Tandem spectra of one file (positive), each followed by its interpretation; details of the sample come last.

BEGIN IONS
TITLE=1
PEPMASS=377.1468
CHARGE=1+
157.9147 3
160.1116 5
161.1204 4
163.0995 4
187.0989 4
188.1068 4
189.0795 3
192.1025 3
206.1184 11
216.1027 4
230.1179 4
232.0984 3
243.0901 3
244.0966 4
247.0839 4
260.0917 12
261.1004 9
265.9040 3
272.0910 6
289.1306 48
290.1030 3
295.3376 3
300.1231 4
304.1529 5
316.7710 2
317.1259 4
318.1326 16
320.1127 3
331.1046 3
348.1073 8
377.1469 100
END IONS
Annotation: Likely metal adduct ion. Estimated probability 0.53. RT = 4.7 min

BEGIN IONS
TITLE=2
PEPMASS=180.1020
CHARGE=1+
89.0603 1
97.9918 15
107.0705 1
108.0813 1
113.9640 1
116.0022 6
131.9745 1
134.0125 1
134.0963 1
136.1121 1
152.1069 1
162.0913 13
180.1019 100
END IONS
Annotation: Ion formula probably C10H14NO2+. RT = 4.8 min

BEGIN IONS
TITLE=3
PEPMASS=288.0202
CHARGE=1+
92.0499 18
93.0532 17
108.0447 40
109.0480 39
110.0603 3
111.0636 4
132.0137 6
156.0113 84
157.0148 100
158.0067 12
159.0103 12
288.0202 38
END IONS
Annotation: Ion formula C10H11ClN3O3S+; adduct and structure open. Estimated probability 0.94. RT = 4.8 min.
Annotated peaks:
- 288.0202 = precursor
- 156.0113 = C6H6NO2S+
- 108.0447 = C6H6NO+
- 92.0499 = C6H6N+

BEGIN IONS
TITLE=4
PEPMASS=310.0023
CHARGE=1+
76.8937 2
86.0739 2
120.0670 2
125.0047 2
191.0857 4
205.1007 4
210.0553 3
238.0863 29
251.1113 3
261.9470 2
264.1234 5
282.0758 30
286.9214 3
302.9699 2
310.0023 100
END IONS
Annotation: Ion formula C10H10ClN3NaO3S+; adduct and structure open. Another ion of the same compound would help confirm this. RT = 4.8 min

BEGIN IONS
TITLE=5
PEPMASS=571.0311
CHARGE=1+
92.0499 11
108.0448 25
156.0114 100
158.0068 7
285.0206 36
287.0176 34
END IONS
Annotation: Ion formula probably C20H19Cl2N8O4S2+. What was isolated is the M+2 isotope of that ion. Estimated probability 0.86. RT = 4.8 min

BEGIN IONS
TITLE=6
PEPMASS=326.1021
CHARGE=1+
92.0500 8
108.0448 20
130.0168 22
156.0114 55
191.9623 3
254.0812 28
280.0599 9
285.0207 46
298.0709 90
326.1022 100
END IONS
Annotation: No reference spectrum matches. Formula: undetermined. Losses from the precursor: C2H4 to 298.0709, C2H6O to 280.0599. Low-mass fragments fit 108.0448 C6H6NO+, 92.0500 C6H6N+. RT = 4.8 min

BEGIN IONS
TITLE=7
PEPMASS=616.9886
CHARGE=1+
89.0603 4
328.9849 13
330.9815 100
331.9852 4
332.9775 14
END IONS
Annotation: Likely inorganic or metal-containing ion. Estimated probability 0.65. RT = 4.8 min

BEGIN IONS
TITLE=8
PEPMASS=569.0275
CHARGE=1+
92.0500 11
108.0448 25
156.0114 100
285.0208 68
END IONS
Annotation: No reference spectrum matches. Formula: undetermined. Low-mass fragments fit 108.0448 C6H6NO+, 92.0500 C6H6N+. RT = 4.9 min

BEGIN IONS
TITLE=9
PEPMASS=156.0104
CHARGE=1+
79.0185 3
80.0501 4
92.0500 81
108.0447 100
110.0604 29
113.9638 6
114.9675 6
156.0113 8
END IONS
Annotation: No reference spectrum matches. Formula: undetermined. Low-mass fragments fit 108.0447 C6H6NO+, 92.0500 C6H6N+. RT = 4.9 min

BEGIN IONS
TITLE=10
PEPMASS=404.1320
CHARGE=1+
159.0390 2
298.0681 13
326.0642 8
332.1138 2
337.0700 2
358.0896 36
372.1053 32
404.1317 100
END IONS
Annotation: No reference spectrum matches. Tentative formulas, best first: C18H23NNaO8+ 0.56; C13H27NO11P+ 0.09. If right, neutral C18H23NO8, [M+Na]+. Assuming C18H23NNaO8+: assigned ions: 372.1053 C17H19NNaO7+, 358.0896 C16H17NNaO7+, 332.1138 C17H18NO6+. Losses from the precursor: CH4O to 372.1053, C2H6O to 358.0896. RT = 4.9 min

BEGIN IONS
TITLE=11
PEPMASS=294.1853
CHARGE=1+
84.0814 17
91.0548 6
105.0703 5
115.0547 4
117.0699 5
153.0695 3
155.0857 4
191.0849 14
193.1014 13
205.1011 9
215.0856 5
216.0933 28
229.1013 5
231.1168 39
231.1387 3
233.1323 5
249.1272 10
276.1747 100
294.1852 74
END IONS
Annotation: Likely E-10-Hydroxyamitriptyline, CN(C)CCC=C1c2ccccc2CC(O)c2ccccc21 (C20H23NO, [M+H]+). Class: Dibenzocycloheptenes. Estimated probability 0.74. RT = 5.0 min.
Annotated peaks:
- 294.1852 = precursor
- 276.1747 = C20H22N+ loss of H2O
- 249.1272 = C18H17O+ loss of C2H7N
- 233.1323 = C18H17+ loss of C2H7NO
- 231.1168 = C18H15+ loss of C2H9NO
- 216.0933 = C17H12+•
- 205.1011 = C16H13+ loss of C4H11NO
- 193.1014 = C15H13+
- 191.0849 = C15H11+
- 117.0699 = C9H9+
- 105.0703 = C8H9+
- 91.0548 = C7H7+ benzyl/tropylium
- 84.0814 = C5H10N+
Chance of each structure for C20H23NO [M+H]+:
- E-10-Hydroxyamitriptyline, CN(C)CCC=C1c2ccccc2CC(O)c2ccccc21 (0.74)
- CN(C)CCCC1(O)C=c2ccccc2=Cc2ccccc21 (0.04)
- CN(C)CCCC1(O)c2ccccc2C=Cc2ccccc21 (0.04)
- none of these (0.18)

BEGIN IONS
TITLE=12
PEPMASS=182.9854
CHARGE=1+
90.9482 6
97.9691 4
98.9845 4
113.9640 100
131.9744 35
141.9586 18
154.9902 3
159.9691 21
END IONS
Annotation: Likely inorganic or metal-containing ion. Estimated probability 0.80. RT = 5.0 min

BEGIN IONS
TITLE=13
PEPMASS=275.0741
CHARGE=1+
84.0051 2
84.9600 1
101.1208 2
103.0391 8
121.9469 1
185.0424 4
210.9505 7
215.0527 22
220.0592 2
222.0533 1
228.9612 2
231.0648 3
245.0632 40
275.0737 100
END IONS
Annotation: Ion formula probably C9H16NaO8+. Estimated probability 0.62. RT = 5.1 min.
Annotated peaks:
- 275.0737 = precursor
- 245.0632 = C8H14NaO7+ loss of CH2O
- 215.0527 = C7H12NaO6+ loss of C2H4O2
- 185.0424 = C6H10NaO5+ loss of C3H6O3
- 103.0391 = C4H7O3+
Chance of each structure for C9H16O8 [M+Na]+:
- acetyloxymethoxymethoxymethoxymethoxymethyl acetate, CC(=O)OCOCOCOCOCOC(C)=O (0.28)
- none of these (0.72)

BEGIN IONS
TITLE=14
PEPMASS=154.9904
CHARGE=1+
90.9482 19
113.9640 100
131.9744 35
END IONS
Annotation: Likely inorganic or metal-containing ion. Estimated probability 0.80. RT = 5.3 min

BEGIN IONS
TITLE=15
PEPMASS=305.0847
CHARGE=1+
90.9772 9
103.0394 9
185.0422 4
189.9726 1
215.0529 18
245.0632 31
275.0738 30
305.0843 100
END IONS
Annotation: Ion formula probably C10H18NaO9+. Estimated probability 0.62. RT = 5.3 min.
Annotated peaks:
- 305.0843 = precursor
- 275.0738 = C9H16NaO8+ loss of CH2O
- 245.0632 = C8H14NaO7+ loss of C2H4O2
- 215.0529 = C7H12NaO6+ loss of C3H6O3
- 185.0422 = C6H10NaO5+
- 103.0394 = C4H7O3+

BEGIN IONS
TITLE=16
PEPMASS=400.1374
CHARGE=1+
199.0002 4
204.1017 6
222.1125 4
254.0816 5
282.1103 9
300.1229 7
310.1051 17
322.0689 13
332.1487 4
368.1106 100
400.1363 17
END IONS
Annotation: Likely formula C19H23NO7 ([M+Na]+, ion C19H23NNaO7+). Another ion of the same compound would help confirm this. Estimated probability 0.85. RT = 5.3 min.
Annotated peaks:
- 400.1363 = precursor
- 368.1106 = C18H19NNaO6+ loss of CH4O
- 310.1051 = C16H17NNaO4+ loss of C3H6O3
- 300.1229 = C17H18NO4+
- 282.1103 = C15H17NNaO3+
- 254.0816 = C15H12NO3+
- 222.1125 = C12H16NO3+
- 204.1017 = C12H14NO2+

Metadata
Mass spectrometer: Q Exactive
Preparation in this study: PPL solid-phase extracts of seawater, native spray infusion with iron addition, Q Exactive mass spectrometer.
Sample metadata: method: native spray with iron addition, Q Exactive; run type: pooled QC
Title: CCE 2017 Functional Metabolomics (Native Spray - Iron Addition)
Accession: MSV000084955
